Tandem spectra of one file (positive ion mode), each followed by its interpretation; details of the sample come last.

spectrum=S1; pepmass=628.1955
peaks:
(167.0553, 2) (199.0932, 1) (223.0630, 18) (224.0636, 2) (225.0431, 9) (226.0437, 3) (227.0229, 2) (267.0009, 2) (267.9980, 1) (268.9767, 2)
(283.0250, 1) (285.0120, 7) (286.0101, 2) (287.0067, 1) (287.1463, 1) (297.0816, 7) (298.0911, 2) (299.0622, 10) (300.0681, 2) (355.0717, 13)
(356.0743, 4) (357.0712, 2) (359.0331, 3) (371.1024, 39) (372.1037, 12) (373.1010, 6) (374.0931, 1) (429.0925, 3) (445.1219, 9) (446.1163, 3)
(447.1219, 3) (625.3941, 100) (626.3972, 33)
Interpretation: Likely siloxane background ion. A better scan would help confirm this. (p = 0.93). It comes off at 11.3 min.

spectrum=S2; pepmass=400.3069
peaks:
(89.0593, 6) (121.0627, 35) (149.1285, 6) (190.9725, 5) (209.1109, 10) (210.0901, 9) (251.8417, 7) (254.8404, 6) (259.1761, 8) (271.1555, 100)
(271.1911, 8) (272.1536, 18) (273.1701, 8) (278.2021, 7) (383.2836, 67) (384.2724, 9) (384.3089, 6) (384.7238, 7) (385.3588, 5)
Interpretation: Ion formula C22H42NO5+; adduct and structure open. A better scan would help confirm this. It comes off at 11.3 min.

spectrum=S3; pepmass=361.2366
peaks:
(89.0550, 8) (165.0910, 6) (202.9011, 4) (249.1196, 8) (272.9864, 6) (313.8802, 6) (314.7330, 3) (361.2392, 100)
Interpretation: Best ion formula, uncertain: C22H33O4+. A better scan would help confirm this. It comes off at 11.3 min.

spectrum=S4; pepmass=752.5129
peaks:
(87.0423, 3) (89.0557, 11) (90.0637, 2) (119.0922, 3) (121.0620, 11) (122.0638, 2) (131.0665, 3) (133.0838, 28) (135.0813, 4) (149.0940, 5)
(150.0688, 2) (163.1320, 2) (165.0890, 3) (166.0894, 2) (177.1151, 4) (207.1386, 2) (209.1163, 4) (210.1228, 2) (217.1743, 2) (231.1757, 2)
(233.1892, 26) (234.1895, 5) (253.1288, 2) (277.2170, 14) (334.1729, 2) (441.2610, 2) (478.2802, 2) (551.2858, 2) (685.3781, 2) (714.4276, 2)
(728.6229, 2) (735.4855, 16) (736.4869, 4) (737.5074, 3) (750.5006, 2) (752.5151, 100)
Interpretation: Ion C38H74NO13+, likely [M+NH4]+ of C38H70O13; structure open. (p = 0.84). It comes off at 11.4 min.
Possible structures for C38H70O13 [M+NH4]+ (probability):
  CC(C)(C)CC(C)(C)c1ccc(OCCOCCOCCOCCOCCOCCOCCOCCOCCOCCOCCOCCO)cc1, p=0.51
  CCCCCCCCc1ccc(OCCOCCOCCOCCOCCOCCOCCOCCOCCOCCOCCOCCO)cc1, p=0.15
  not listed, p=0.34
Peak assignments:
  87.0423 = C4H7O2+
  135.0813 = C9H11O+
  149.0940 = C10H13O+
  163.1320 = C8H19O3+
  207.1386 = C13H19O2+
  209.1163 = C12H17O3+
  231.1757 = C16H23O+
  253.1288 = C10H21O7+
  735.4855 = C38H71O13+
  752.5151 = precursor

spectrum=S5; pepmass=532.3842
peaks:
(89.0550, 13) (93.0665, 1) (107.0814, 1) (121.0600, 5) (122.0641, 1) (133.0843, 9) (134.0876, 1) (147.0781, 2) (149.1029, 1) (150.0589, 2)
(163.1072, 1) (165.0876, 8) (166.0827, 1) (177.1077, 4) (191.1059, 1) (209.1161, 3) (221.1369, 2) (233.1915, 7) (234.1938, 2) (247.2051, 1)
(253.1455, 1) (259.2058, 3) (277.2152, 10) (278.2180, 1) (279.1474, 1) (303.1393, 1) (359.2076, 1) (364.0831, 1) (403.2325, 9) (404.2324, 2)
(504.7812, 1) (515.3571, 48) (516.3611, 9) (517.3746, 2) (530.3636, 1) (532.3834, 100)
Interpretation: [M+NH4]+ of C28H50O8, probably CC(C)(C)CC(C)(C)c1ccc(OCCOCCOCCOCCOCCOCCOCCO)cc1. (p = 0.75). It comes off at 11.4 min.
Possible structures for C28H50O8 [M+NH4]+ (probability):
  CC(C)(C)CC(C)(C)c1ccc(OCCOCCOCCOCCOCCOCCOCCO)cc1, p=0.75
  CCCCCC(C)(C)c1ccc(OCCOCCOCCOCCOCCOCCOCCO)cc1, p=0.04
  not listed, p=0.21
Peak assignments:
  209.1161 = C12H17O3+
  259.2058 = C18H27O+
  403.2325 = C20H35O8+ from *c1ccc(OCCOCCOCCOCCOCCOCCOCCO)cc1
  515.3571 = C28H51O8+
  532.3834 = precursor

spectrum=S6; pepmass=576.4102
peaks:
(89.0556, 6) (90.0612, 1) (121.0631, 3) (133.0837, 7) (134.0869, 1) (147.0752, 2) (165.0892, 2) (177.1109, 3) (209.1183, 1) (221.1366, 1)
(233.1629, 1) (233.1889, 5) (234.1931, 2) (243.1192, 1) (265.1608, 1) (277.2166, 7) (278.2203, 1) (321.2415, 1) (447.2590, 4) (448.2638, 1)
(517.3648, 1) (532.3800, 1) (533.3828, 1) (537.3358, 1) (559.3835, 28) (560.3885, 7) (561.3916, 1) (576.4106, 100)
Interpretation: [M+NH4]+ of C30H54O9, probably Anapoe-X-114, CC(C)(C)CC(C)(C)c1ccc(OCCOCCOCCOCCOCCOCCOCCOCCO)cc1. (p = 0.75). It comes off at 11.4 min.
Possible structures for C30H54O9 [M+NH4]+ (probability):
  Anapoe-X-114, CC(C)(C)CC(C)(C)c1ccc(OCCOCCOCCOCCOCCOCCOCCOCCO)cc1, p=0.75
  CCCCCCCCc1ccc(OCCOCCOCCOCCOCCOCCOCCOCCO)cc1, p=0.04
  not listed, p=0.21
Peak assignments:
  447.2590 = C22H39O9+ from *c1ccc(OCCOCCOCCOCCOCCOCCOCCOCCO)cc1
  532.3800 = C28H54NO8+
  559.3835 = C30H55O9+
  576.4106 = precursor

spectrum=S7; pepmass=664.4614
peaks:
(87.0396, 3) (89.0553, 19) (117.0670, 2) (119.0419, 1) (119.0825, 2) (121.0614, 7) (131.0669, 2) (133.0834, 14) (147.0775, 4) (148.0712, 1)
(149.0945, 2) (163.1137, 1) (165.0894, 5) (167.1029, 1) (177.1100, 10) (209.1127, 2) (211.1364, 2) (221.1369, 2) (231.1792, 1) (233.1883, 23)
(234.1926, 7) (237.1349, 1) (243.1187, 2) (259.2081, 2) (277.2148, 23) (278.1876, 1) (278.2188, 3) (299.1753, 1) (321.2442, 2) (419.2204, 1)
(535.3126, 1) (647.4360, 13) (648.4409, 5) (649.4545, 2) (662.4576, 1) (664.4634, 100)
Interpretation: Tentatively Oxtoxynol-10, CC(C)(C)CC(C)(C)c1ccc(OCCOCCOCCOCCOCCOCCOCCOCCOCCOCCO)cc1 or a related isomer (C34H62O11, [M+NH4]+). (p = 0.51). It comes off at 11.4 min.
Possible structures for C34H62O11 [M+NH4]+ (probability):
  Oxtoxynol-10, CC(C)(C)CC(C)(C)c1ccc(OCCOCCOCCOCCOCCOCCOCCOCCOCCOCCO)cc1, p=0.35
  CCCCCCCCc1ccc(OCCOCCOCCOCCOCCOCCOCCOCCOCCOCCO)cc1, p=0.10
  not listed, p=0.55
Peak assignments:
  149.0945 = C10H13O+
  221.1369 = C10H21O5+
  278.1876 = C20H24N+
  535.3126 = C26H47O11+
  647.4360 = C34H63O11+

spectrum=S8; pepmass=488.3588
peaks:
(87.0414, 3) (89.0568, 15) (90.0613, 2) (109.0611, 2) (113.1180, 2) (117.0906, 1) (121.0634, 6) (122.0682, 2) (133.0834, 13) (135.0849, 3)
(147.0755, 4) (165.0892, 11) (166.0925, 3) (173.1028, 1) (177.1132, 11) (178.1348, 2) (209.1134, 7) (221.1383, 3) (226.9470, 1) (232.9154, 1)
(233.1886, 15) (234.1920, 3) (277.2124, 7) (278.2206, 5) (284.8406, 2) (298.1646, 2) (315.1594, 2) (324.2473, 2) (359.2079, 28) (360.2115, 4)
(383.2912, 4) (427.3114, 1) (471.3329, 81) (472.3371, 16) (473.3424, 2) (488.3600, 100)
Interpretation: [M+NH4]+ of C26H46O7, probably CC(C)(C)CC(C)(C)c1ccc(OCCOCCOCCOCCOCCOCCO)cc1. Likely class: Benzene and substituted derivatives. (p = 0.75). It comes off at 11.4 min.
Possible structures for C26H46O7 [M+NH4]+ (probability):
  CC(C)(C)CC(C)(C)c1ccc(OCCOCCOCCOCCOCCOCCO)cc1, p=0.75
  not listed, p=0.25
Peak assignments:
  359.2079 = C18H31O7+ from *c1ccc(OCCOCCOCCOCCOCCOCCO)cc1
  471.3329 = C26H47O7+
  488.3600 = precursor

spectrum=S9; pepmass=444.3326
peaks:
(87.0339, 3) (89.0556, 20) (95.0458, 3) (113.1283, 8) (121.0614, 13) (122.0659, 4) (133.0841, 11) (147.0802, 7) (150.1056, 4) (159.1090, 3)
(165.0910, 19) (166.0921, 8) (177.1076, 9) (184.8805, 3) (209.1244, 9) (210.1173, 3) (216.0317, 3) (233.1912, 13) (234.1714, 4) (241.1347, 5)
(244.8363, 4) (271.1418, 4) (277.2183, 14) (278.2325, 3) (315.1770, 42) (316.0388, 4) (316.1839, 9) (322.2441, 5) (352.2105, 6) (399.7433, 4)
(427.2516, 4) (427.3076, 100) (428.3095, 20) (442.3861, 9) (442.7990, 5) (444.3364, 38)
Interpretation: [M+NH4]+ of C24H42O6, probably CC(C)(C)CC(C)(C)c1ccc(OCCOCCOCCOCCOCCO)cc1. (p = 0.72). It comes off at 11.4 min.
Possible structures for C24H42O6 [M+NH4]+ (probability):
  CC(C)(C)CC(C)(C)c1ccc(OCCOCCOCCOCCOCCO)cc1, p=0.72
  CCCCCC(C)(C)c1ccc(OCCOCCOCCOCCOCCO)cc1, p=0.05
  not listed, p=0.23
Peak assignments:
  147.0802 = C10H11O+
  315.1770 = C16H27O6+ from *c1ccc(OCCOCCOCCOCCOCCO)cc1
  427.3076 = C24H43O6+

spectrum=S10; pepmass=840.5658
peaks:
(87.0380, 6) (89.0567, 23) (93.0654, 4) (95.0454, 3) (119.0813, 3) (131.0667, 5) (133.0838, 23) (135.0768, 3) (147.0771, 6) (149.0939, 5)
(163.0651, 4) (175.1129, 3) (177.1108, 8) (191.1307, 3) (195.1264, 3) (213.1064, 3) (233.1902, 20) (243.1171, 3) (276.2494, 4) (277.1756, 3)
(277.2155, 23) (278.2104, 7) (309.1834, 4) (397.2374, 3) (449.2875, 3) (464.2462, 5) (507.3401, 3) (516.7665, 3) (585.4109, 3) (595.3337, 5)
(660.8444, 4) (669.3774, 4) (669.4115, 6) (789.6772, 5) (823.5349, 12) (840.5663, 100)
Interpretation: Ion formula C42H82NO15+; adduct and structure open. A better scan would help confirm this. It comes off at 11.5 min.

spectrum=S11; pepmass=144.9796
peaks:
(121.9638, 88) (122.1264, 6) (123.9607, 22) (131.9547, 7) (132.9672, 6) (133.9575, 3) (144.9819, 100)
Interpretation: Likely inorganic or metal-containing ion. A better scan would help confirm this. (p = 0.72). It comes off at 11.7 min.

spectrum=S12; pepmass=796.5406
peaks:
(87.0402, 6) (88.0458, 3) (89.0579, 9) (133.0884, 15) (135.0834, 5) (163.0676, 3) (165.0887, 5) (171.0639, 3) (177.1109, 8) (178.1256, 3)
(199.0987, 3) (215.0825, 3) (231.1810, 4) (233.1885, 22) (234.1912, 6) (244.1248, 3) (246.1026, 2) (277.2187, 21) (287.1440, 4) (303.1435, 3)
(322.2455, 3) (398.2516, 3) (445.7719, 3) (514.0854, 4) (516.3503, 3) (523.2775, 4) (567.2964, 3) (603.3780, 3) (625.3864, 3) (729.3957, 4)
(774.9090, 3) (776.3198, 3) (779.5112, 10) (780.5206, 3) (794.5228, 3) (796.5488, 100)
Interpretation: Losses from the precursor: NH3 to 779.5112. By mass alone: 89.0579 C4H9O2+. Possible markers: 89.0579 (polyethylene glycol unit). It comes off at 11.7 min.

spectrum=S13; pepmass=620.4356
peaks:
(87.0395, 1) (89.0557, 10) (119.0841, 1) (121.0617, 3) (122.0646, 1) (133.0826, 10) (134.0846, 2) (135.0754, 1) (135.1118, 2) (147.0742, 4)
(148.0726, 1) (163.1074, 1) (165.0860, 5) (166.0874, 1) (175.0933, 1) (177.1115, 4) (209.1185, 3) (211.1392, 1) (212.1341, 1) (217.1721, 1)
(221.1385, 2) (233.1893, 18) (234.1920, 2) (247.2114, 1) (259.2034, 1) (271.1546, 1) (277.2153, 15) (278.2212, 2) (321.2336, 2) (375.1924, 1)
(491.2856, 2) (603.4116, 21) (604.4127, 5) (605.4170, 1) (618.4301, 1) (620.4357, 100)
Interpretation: Tentatively Igepal CA, CC(C)(C)CC(C)(C)c1ccc(OCCOCCOCCOCCOCCOCCOCCOCCOCCO)cc1 (C32H58O10, [M+NH4]+). Likely class: Benzene and substituted derivatives. (p = 0.57). It comes off at 11.8 min.
Possible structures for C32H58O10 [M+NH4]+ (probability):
  Igepal CA, CC(C)(C)CC(C)(C)c1ccc(OCCOCCOCCOCCOCCOCCOCCOCCOCCO)cc1, p=0.57
  CCCCCCCCc1ccc(OCCOCCOCCOCCOCCOCCOCCOCCOCCO)cc1, p=0.13
  not listed, p=0.30
Peak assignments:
  119.0841 = C9H11+
  221.1385 = C10H21O5+
  259.2034 = C18H27O+
  271.1546 = C14H23O5+
  491.2856 = C24H43O10+
  603.4116 = C32H59O10+

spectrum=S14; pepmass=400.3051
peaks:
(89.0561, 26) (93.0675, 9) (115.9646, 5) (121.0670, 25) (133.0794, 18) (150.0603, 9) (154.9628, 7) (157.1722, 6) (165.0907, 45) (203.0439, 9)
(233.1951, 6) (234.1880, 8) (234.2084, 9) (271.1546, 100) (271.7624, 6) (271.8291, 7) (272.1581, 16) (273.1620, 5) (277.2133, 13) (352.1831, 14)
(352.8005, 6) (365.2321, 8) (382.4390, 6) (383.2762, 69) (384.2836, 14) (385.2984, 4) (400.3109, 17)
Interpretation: Tentatively Triton X-45(n=4), CC(C)(C)CC(C)(C)c1ccc(OCCOCCOCCOCCO)cc1 or a related isomer (C22H38O5, [M+NH4]+). (p = 0.51). It comes off at 11.9 min.
Possible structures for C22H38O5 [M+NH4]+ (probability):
  Triton X-45(n=4), CC(C)(C)CC(C)(C)c1ccc(OCCOCCOCCOCCO)cc1, p=0.19
  not listed, p=0.81
Peak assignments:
  271.1546 = C14H23O5+
  383.2762 = C22H39O5+

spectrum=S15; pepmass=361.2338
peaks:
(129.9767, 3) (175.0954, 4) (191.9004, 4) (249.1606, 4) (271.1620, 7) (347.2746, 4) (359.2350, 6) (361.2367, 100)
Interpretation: Ion formula C20H34NaO4+; adduct and structure open. Another ion of the same compound would help confirm this. It comes off at 11.9 min.

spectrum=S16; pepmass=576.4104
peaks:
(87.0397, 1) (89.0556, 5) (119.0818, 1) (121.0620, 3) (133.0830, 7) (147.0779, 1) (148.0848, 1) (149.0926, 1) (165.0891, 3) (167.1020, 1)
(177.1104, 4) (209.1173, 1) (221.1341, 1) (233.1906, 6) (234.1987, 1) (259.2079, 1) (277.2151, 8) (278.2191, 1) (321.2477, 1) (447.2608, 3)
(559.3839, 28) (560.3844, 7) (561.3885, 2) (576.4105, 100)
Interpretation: [M+NH4]+ of C30H54O9, probably Anapoe-X-114, CC(C)(C)CC(C)(C)c1ccc(OCCOCCOCCOCCOCCOCCOCCOCCO)cc1. Likely class: Benzene and substituted derivatives. (p = 0.75). It comes off at 12.0 min.
Possible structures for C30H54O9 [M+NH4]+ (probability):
  Anapoe-X-114, CC(C)(C)CC(C)(C)c1ccc(OCCOCCOCCOCCOCCOCCOCCOCCO)cc1, p=0.75
  CCCCCCCCc1ccc(OCCOCCOCCOCCOCCOCCOCCOCCO)cc1, p=0.04
  not listed, p=0.21
Peak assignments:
  447.2608 = C22H39O9+ from *c1ccc(OCCOCCOCCOCCOCCOCCOCCOCCO)cc1
  559.3839 = C30H55O9+
  576.4105 = precursor

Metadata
Mass spectrometer: maXis 4G
Run type: blank
Study: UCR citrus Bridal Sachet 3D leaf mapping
